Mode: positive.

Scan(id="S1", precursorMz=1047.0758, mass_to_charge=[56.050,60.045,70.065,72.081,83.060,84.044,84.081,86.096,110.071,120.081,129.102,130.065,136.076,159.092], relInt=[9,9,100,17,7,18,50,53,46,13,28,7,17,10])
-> Small ions: 159.092 C10H11N2+, 136.076 C8H10NO+, 130.065 C9H8N+, 129.102 C6H13N2O+, 120.081 C8H10N+, 110.071 C5H8N3+, 86.096 C5H12N+, 84.081 C5H10N+, 84.044 C4H6NO+, 83.060 C4H7N2+, 72.081 C4H10N+, 70.065 C4H8N+, 60.045 C2H6NO+, 56.050 C3H6N+. Possible markers: 136.076 (tyrosine immonium), 110.071 (histidine immonium), 86.096 (leucine or isoleucine immonium). No formula scored well. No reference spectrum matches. Retention time: 5.0 min.

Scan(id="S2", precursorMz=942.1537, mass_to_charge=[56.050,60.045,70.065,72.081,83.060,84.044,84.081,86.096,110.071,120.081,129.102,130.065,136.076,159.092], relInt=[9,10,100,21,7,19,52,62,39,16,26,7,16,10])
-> Small ions: 159.092 C10H11N2+, 136.076 C8H10NO+, 130.065 C9H8N+, 129.102 C6H13N2O+, 120.081 C8H10N+, 110.071 C5H8N3+, 86.096 C5H12N+, 84.081 C5H10N+, 84.044 C4H6NO+, 83.060 C4H7N2+, 72.081 C4H10N+, 70.065 C4H8N+, 60.045 C2H6NO+, 56.050 C3H6N+. Possible markers: 136.076 (tyrosine immonium), 120.081 (phenylalanine immonium), 110.071 (histidine immonium). No formula scored well. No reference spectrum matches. Retention time: 5.0 min.

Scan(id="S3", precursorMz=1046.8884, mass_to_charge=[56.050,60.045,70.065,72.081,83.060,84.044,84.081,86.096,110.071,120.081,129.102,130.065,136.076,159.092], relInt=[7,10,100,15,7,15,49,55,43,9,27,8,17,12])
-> Small ions: 159.092 C10H11N2+, 136.076 C8H10NO+, 130.065 C9H8N+, 129.102 C6H13N2O+, 120.081 C8H10N+, 110.071 C5H8N3+, 86.096 C5H12N+, 84.081 C5H10N+, 84.044 C4H6NO+, 83.060 C4H7N2+, 72.081 C4H10N+, 70.065 C4H8N+, 60.045 C2H6NO+, 56.050 C3H6N+. Possible markers: 136.076 (tyrosine immonium), 110.071 (histidine immonium), 86.096 (leucine or isoleucine immonium). No formula scored well. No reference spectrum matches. Retention time: 4.9 min.

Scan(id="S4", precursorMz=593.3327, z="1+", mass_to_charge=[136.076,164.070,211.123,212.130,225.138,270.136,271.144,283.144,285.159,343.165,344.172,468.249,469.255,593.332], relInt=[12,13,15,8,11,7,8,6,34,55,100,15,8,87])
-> Ion C33H45N4O6+, likely [M+H]+ of C33H44N4O6; structure open. Class: Tetrapyrroles and derivatives. Confidence 0.74. Retention time: 4.9 min.
Ranked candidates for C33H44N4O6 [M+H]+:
- 0.17 CCC1=C(C)C(CC2=NC(=Cc3[nH]c(CC4NC(=O)C(C)C4CC)c(C)c3CCC(=O)O)C(CCC(=O)O)=C2C)NC1=O (in silico)
- 0.83 other
Fragment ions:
- 593.332 C33H45N4O6+ precursor
- 468.249 C26H34N3O5+
- 344.172 C19H24N2O4+•
- 343.165 C19H23N2O4+
- 285.159 C17H21N2O2+
- 283.144 C17H19N2O2+
- 271.144 C16H19N2O2+
- 225.138 C15H17N2+
- 211.123 C14H15N2+
- 164.070 C9H10NO2+
- 136.076 C8H10NO+

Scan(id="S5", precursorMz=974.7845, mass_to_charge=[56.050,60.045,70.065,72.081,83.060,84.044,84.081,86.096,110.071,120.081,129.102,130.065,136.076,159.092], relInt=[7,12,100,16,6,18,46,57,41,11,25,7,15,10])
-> Small ions: 159.092 C10H11N2+, 136.076 C8H10NO+, 130.065 C9H8N+, 129.102 C6H13N2O+, 120.081 C8H10N+, 110.071 C5H8N3+, 86.096 C5H12N+, 84.081 C5H10N+, 84.044 C4H6NO+, 83.060 C4H7N2+, 72.081 C4H10N+, 70.065 C4H8N+, 60.045 C2H6NO+, 56.050 C3H6N+. Possible markers: 136.076 (tyrosine immonium), 110.071 (histidine immonium), 86.096 (leucine or isoleucine immonium). No formula scored well. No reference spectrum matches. Retention time: 5.0 min.

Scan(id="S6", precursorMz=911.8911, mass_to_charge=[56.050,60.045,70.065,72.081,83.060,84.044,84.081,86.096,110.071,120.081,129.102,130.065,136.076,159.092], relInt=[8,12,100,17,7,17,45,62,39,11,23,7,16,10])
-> Small ions: 159.092 C10H11N2+, 136.076 C8H10NO+, 130.065 C9H8N+, 129.102 C6H13N2O+, 120.081 C8H10N+, 110.071 C5H8N3+, 86.096 C5H12N+, 84.081 C5H10N+, 84.044 C4H6NO+, 83.060 C4H7N2+, 72.081 C4H10N+, 70.065 C4H8N+, 60.045 C2H6NO+, 56.050 C3H6N+. Possible markers: 136.076 (tyrosine immonium), 110.071 (histidine immonium), 86.096 (leucine or isoleucine immonium). No formula scored well. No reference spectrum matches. Retention time: 4.9 min.

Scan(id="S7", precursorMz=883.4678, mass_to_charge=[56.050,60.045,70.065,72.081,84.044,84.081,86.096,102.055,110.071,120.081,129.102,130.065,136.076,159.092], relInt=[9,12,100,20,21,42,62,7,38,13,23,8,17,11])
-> Small ions: 159.092 C10H11N2+, 136.076 C8H10NO+, 130.065 C9H8N+, 129.102 C6H13N2O+, 120.081 C8H10N+, 110.071 C5H8N3+, 102.055 C4H8NO2+, 86.096 C5H12N+, 84.081 C5H10N+, 84.044 C4H6NO+, 72.081 C4H10N+, 70.065 C4H8N+, 60.045 C2H6NO+, 56.050 C3H6N+. Possible markers: 136.076 (tyrosine immonium), 110.071 (histidine immonium), 86.096 (leucine or isoleucine immonium). No formula scored well. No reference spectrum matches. Retention time: 5.0 min.

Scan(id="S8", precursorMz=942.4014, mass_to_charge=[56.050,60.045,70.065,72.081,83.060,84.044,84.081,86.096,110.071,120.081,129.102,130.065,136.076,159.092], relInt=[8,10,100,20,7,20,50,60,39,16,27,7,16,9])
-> Small ions: 159.092 C10H11N2+, 136.076 C8H10NO+, 130.065 C9H8N+, 129.102 C6H13N2O+, 120.081 C8H10N+, 110.071 C5H8N3+, 86.096 C5H12N+, 84.081 C5H10N+, 84.044 C4H6NO+, 83.060 C4H7N2+, 72.081 C4H10N+, 70.065 C4H8N+, 60.045 C2H6NO+, 56.050 C3H6N+. Possible markers: 136.076 (tyrosine immonium), 120.081 (phenylalanine immonium), 110.071 (histidine immonium). No formula scored well. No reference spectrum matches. Retention time: 5.0 min.

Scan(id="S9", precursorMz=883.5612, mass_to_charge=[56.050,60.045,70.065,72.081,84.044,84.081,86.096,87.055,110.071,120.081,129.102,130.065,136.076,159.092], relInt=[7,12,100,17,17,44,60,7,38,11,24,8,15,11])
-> Small ions: 159.092 C10H11N2+, 136.076 C8H10NO+, 130.065 C9H8N+, 129.102 C6H13N2O+, 120.081 C8H10N+, 110.071 C5H8N3+, 87.055 C3H7N2O+, 86.096 C5H12N+, 84.081 C5H10N+, 84.044 C4H6NO+, 72.081 C4H10N+, 70.065 C4H8N+, 60.045 C2H6NO+, 56.050 C3H6N+. Possible markers: 110.071 (histidine immonium), 86.096 (leucine or isoleucine immonium), 84.081 (lysine or pipecolate immonium). No formula scored well. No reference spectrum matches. Retention time: 4.9 min.

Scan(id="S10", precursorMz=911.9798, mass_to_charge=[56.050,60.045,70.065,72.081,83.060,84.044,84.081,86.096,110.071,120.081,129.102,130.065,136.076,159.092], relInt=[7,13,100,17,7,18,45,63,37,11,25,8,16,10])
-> Small ions: 159.092 C10H11N2+, 136.076 C8H10NO+, 130.065 C9H8N+, 129.102 C6H13N2O+, 120.081 C8H10N+, 110.071 C5H8N3+, 86.096 C5H12N+, 84.081 C5H10N+, 84.044 C4H6NO+, 83.060 C4H7N2+, 72.081 C4H10N+, 70.065 C4H8N+, 60.045 C2H6NO+, 56.050 C3H6N+. Possible markers: 136.076 (tyrosine immonium), 110.071 (histidine immonium), 86.096 (leucine or isoleucine immonium). No formula scored well. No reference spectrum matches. Retention time: 4.9 min.

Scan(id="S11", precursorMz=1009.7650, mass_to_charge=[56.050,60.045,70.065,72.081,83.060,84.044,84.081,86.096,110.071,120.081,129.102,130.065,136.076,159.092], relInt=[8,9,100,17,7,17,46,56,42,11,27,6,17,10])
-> Small ions: 159.092 C10H11N2+, 136.076 C8H10NO+, 130.065 C9H8N+, 129.102 C6H13N2O+, 120.081 C8H10N+, 110.071 C5H8N3+, 86.096 C5H12N+, 84.081 C5H10N+, 84.044 C4H6NO+, 83.060 C4H7N2+, 72.081 C4H10N+, 70.065 C4H8N+, 60.045 C2H6NO+, 56.050 C3H6N+. Possible markers: 136.076 (tyrosine immonium), 110.071 (histidine immonium), 86.096 (leucine or isoleucine immonium). No formula scored well. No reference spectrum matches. Retention time: 4.9 min.

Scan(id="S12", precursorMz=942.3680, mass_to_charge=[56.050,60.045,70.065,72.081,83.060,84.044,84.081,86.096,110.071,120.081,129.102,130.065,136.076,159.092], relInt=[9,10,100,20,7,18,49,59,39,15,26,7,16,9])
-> Small ions: 159.092 C10H11N2+, 136.076 C8H10NO+, 130.065 C9H8N+, 129.102 C6H13N2O+, 120.081 C8H10N+, 110.071 C5H8N3+, 86.096 C5H12N+, 84.081 C5H10N+, 84.044 C4H6NO+, 83.060 C4H7N2+, 72.081 C4H10N+, 70.065 C4H8N+, 60.045 C2H6NO+, 56.050 C3H6N+. Possible markers: 136.076 (tyrosine immonium), 110.071 (histidine immonium), 86.096 (leucine or isoleucine immonium). No formula scored well. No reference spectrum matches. Retention time: 4.9 min.

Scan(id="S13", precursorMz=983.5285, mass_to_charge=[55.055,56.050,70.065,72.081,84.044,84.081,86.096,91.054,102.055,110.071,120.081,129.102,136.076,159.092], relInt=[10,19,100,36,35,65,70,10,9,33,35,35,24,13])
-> Small ions: 159.092 C10H11N2+, 136.076 C8H10NO+, 129.102 C6H13N2O+, 120.081 C8H10N+, 110.071 C5H8N3+, 102.055 C4H8NO2+, 91.054 C7H7+, 86.096 C5H12N+, 84.081 C5H10N+, 84.044 C4H6NO+, 72.081 C4H10N+, 70.065 C4H8N+, 56.050 C3H6N+, 55.055 C4H7+. Possible markers: 136.076 (tyrosine immonium), 120.081 (phenylalanine immonium), 110.071 (histidine immonium). No formula scored well. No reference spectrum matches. Retention time: 5.1 min.

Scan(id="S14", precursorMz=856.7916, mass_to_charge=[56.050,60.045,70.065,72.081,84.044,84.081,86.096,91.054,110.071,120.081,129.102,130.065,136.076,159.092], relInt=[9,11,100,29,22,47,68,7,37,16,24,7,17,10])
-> Small ions: 159.092 C10H11N2+, 136.076 C8H10NO+, 130.065 C9H8N+, 129.102 C6H13N2O+, 120.081 C8H10N+, 110.071 C5H8N3+, 91.054 C7H7+, 86.096 C5H12N+, 84.081 C5H10N+, 84.044 C4H6NO+, 72.081 C4H10N+, 70.065 C4H8N+, 60.045 C2H6NO+, 56.050 C3H6N+. Possible markers: 136.076 (tyrosine immonium), 120.081 (phenylalanine immonium), 110.071 (histidine immonium). No formula scored well. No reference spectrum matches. Retention time: 5.0 min.

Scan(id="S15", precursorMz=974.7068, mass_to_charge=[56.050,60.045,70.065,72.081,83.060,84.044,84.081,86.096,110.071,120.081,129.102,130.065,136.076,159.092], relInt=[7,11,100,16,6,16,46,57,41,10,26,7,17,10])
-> Small ions: 159.092 C10H11N2+, 136.076 C8H10NO+, 130.065 C9H8N+, 129.102 C6H13N2O+, 120.081 C8H10N+, 110.071 C5H8N3+, 86.096 C5H12N+, 84.081 C5H10N+, 84.044 C4H6NO+, 83.060 C4H7N2+, 72.081 C4H10N+, 70.065 C4H8N+, 60.045 C2H6NO+, 56.050 C3H6N+. Possible markers: 136.076 (tyrosine immonium), 110.071 (histidine immonium), 86.096 (leucine or isoleucine immonium). No formula scored well. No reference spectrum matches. Retention time: 4.9 min.

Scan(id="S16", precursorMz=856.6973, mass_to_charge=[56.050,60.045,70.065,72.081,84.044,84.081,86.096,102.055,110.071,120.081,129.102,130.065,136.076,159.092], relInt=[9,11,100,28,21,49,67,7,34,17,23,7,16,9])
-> Small ions: 159.092 C10H11N2+, 136.076 C8H10NO+, 130.065 C9H8N+, 129.102 C6H13N2O+, 120.081 C8H10N+, 110.071 C5H8N3+, 102.055 C4H8NO2+, 86.096 C5H12N+, 84.081 C5H10N+, 84.044 C4H6NO+, 72.081 C4H10N+, 70.065 C4H8N+, 60.045 C2H6NO+, 56.050 C3H6N+. Possible markers: 136.076 (tyrosine immonium), 120.081 (phenylalanine immonium), 110.071 (histidine immonium). No formula scored well. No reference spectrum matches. Retention time: 5.0 min.

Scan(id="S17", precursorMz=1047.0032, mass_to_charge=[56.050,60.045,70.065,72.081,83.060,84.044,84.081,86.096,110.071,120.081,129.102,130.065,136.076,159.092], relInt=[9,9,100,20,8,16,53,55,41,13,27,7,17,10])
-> Small ions: 159.092 C10H11N2+, 136.076 C8H10NO+, 130.065 C9H8N+, 129.102 C6H13N2O+, 120.081 C8H10N+, 110.071 C5H8N3+, 86.096 C5H12N+, 84.081 C5H10N+, 84.044 C4H6NO+, 83.060 C4H7N2+, 72.081 C4H10N+, 70.065 C4H8N+, 60.045 C2H6NO+, 56.050 C3H6N+. Possible markers: 136.076 (tyrosine immonium), 110.071 (histidine immonium), 86.096 (leucine or isoleucine immonium). No formula scored well. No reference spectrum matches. Retention time: 4.9 min.

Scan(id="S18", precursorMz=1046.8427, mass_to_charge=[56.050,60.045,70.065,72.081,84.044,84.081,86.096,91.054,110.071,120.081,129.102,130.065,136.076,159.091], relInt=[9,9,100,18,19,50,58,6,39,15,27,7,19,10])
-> Small ions: 159.091 C10H11N2+, 136.076 C8H10NO+, 130.065 C9H8N+, 129.102 C6H13N2O+, 120.081 C8H10N+, 110.071 C5H8N3+, 91.054 C7H7+, 86.096 C5H12N+, 84.081 C5H10N+, 84.044 C4H6NO+, 72.081 C4H10N+, 70.065 C4H8N+, 60.045 C2H6NO+, 56.050 C3H6N+. Possible markers: 136.076 (tyrosine immonium), 120.081 (phenylalanine immonium), 110.071 (histidine immonium). No formula scored well. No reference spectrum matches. Retention time: 5.0 min.

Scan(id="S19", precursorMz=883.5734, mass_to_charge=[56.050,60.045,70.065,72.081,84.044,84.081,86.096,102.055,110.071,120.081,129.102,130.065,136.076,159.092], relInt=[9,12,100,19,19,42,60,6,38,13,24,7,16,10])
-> Small ions: 159.092 C10H11N2+, 136.076 C8H10NO+, 130.065 C9H8N+, 129.102 C6H13N2O+, 120.081 C8H10N+, 110.071 C5H8N3+, 102.055 C4H8NO2+, 86.096 C5H12N+, 84.081 C5H10N+, 84.044 C4H6NO+, 72.081 C4H10N+, 70.065 C4H8N+, 60.045 C2H6NO+, 56.050 C3H6N+. Possible markers: 136.076 (tyrosine immonium), 110.071 (histidine immonium), 86.096 (leucine or isoleucine immonium). No formula scored well. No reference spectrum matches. Retention time: 5.0 min.

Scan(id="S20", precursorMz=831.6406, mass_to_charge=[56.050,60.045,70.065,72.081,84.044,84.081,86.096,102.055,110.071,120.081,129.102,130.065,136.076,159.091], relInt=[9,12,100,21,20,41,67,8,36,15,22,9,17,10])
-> Small ions: 159.091 C10H11N2+, 136.076 C8H10NO+, 130.065 C9H8N+, 129.102 C6H13N2O+, 120.081 C8H10N+, 110.071 C5H8N3+, 102.055 C4H8NO2+, 86.096 C5H12N+, 84.081 C5H10N+, 84.044 C4H6NO+, 72.081 C4H10N+, 70.065 C4H8N+, 60.045 C2H6NO+, 56.050 C3H6N+. Possible markers: 136.076 (tyrosine immonium), 120.081 (phenylalanine immonium), 110.071 (histidine immonium). No formula scored well. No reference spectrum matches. Retention time: 5.0 min.

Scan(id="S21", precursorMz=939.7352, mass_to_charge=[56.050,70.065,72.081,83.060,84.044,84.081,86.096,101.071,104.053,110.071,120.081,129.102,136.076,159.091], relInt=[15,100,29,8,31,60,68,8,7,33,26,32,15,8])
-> Small ions: 159.091 C10H11N2+, 136.076 C8H10NO+, 129.102 C6H13N2O+, 120.081 C8H10N+, 110.071 C5H8N3+, 101.071 C4H9N2O+, 86.096 C5H12N+, 84.081 C5H10N+, 84.044 C4H6NO+, 83.060 C4H7N2+, 72.081 C4H10N+, 70.065 C4H8N+, 56.050 C3H6N+. Possible markers: 120.081 (phenylalanine immonium), 110.071 (histidine immonium), 86.096 (leucine or isoleucine immonium). No formula scored well. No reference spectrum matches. Retention time: 5.0 min.

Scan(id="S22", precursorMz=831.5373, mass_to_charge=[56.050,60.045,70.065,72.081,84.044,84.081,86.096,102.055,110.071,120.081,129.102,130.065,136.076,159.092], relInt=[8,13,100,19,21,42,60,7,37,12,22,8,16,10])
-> Small ions: 159.092 C10H11N2+, 136.076 C8H10NO+, 130.065 C9H8N+, 129.102 C6H13N2O+, 120.081 C8H10N+, 110.071 C5H8N3+, 102.055 C4H8NO2+, 86.096 C5H12N+, 84.081 C5H10N+, 84.044 C4H6NO+, 72.081 C4H10N+, 70.065 C4H8N+, 60.045 C2H6NO+, 56.050 C3H6N+. Possible markers: 136.076 (tyrosine immonium), 110.071 (histidine immonium), 86.096 (leucine or isoleucine immonium). No formula scored well. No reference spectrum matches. Retention time: 4.9 min.

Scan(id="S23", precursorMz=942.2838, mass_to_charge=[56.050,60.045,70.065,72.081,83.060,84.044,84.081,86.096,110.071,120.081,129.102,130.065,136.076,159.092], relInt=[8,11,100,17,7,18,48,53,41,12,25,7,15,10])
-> Small ions: 159.092 C10H11N2+, 136.076 C8H10NO+, 130.065 C9H8N+, 129.102 C6H13N2O+, 120.081 C8H10N+, 110.071 C5H8N3+, 86.096 C5H12N+, 84.081 C5H10N+, 84.044 C4H6NO+, 83.060 C4H7N2+, 72.081 C4H10N+, 70.065 C4H8N+, 60.045 C2H6NO+, 56.050 C3H6N+. Possible markers: 136.076 (tyrosine immonium), 110.071 (histidine immonium), 86.096 (leucine or isoleucine immonium). No formula scored well. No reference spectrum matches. Retention time: 4.9 min.

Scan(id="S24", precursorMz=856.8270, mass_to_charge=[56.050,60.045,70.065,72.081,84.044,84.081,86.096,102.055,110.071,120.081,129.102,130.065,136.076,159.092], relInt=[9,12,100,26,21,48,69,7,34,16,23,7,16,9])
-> Small ions: 159.092 C10H11N2+, 136.076 C8H10NO+, 130.065 C9H8N+, 129.102 C6H13N2O+, 120.081 C8H10N+, 110.071 C5H8N3+, 102.055 C4H8NO2+, 86.096 C5H12N+, 84.081 C5H10N+, 84.044 C4H6NO+, 72.081 C4H10N+, 70.065 C4H8N+, 60.045 C2H6NO+, 56.050 C3H6N+. Possible markers: 136.076 (tyrosine immonium), 120.081 (phenylalanine immonium), 110.071 (histidine immonium). No formula scored well. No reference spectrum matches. Retention time: 4.9 min.

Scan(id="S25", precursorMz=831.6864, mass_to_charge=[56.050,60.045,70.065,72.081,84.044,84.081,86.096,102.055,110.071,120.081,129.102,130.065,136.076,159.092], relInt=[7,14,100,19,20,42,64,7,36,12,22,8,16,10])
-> Small ions: 159.092 C10H11N2+, 136.076 C8H10NO+, 130.065 C9H8N+, 129.102 C6H13N2O+, 120.081 C8H10N+, 110.071 C5H8N3+, 102.055 C4H8NO2+, 86.096 C5H12N+, 84.081 C5H10N+, 84.044 C4H6NO+, 72.081 C4H10N+, 70.065 C4H8N+, 60.045 C2H6NO+, 56.050 C3H6N+. Possible markers: 136.076 (tyrosine immonium), 110.071 (histidine immonium), 86.096 (leucine or isoleucine immonium). No formula scored well. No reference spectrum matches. Retention time: 4.9 min.

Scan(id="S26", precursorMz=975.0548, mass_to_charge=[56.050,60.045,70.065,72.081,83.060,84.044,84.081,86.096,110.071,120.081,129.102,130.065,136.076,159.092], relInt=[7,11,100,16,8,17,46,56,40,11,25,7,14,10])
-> Small ions: 159.092 C10H11N2+, 136.076 C8H10NO+, 130.065 C9H8N+, 129.102 C6H13N2O+, 120.081 C8H10N+, 110.071 C5H8N3+, 86.096 C5H12N+, 84.081 C5H10N+, 84.044 C4H6NO+, 83.060 C4H7N2+, 72.081 C4H10N+, 70.065 C4H8N+, 60.045 C2H6NO+, 56.050 C3H6N+. Possible markers: 110.071 (histidine immonium), 86.096 (leucine or isoleucine immonium), 84.081 (lysine or pipecolate immonium). No formula scored well. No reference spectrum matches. Retention time: 5.0 min.

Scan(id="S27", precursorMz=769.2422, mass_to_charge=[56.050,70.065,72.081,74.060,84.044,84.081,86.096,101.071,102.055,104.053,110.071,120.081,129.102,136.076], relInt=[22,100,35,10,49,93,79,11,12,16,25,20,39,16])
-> Small ions: 136.076 C8H10NO+, 129.102 C6H13N2O+, 120.081 C8H10N+, 110.071 C5H8N3+, 102.055 C4H8NO2+, 101.071 C4H9N2O+, 86.096 C5H12N+, 84.081 C5H10N+, 84.044 C4H6NO+, 74.060 C3H8NO+, 72.081 C4H10N+, 70.065 C4H8N+, 56.050 C3H6N+. Possible markers: 136.076 (tyrosine immonium), 120.081 (phenylalanine immonium), 110.071 (histidine immonium). No formula scored well. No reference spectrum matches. Retention time: 5.1 min.

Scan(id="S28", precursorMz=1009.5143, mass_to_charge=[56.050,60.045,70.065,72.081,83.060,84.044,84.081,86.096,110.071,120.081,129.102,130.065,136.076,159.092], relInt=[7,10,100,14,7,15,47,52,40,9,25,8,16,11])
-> Small ions: 159.092 C10H11N2+, 136.076 C8H10NO+, 130.065 C9H8N+, 129.102 C6H13N2O+, 120.081 C8H10N+, 110.071 C5H8N3+, 86.096 C5H12N+, 84.081 C5H10N+, 84.044 C4H6NO+, 83.060 C4H7N2+, 72.081 C4H10N+, 70.065 C4H8N+, 60.045 C2H6NO+, 56.050 C3H6N+. Possible markers: 136.076 (tyrosine immonium), 110.071 (histidine immonium), 86.096 (leucine or isoleucine immonium). No formula scored well. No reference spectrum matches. Retention time: 4.9 min.

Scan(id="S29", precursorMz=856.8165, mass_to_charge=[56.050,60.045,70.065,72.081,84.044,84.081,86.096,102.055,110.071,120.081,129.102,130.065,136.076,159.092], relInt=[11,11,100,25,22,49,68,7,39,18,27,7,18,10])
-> Small ions: 159.092 C10H11N2+, 136.076 C8H10NO+, 130.065 C9H8N+, 129.102 C6H13N2O+, 120.081 C8H10N+, 110.071 C5H8N3+, 102.055 C4H8NO2+, 86.096 C5H12N+, 84.081 C5H10N+, 84.044 C4H6NO+, 72.081 C4H10N+, 70.065 C4H8N+, 60.045 C2H6NO+, 56.050 C3H6N+. Possible markers: 136.076 (tyrosine immonium), 120.081 (phenylalanine immonium), 110.071 (histidine immonium). No formula scored well. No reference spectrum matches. Retention time: 5.1 min.

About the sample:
Organism: Mus musculus
MS platform: Q Exactive
Data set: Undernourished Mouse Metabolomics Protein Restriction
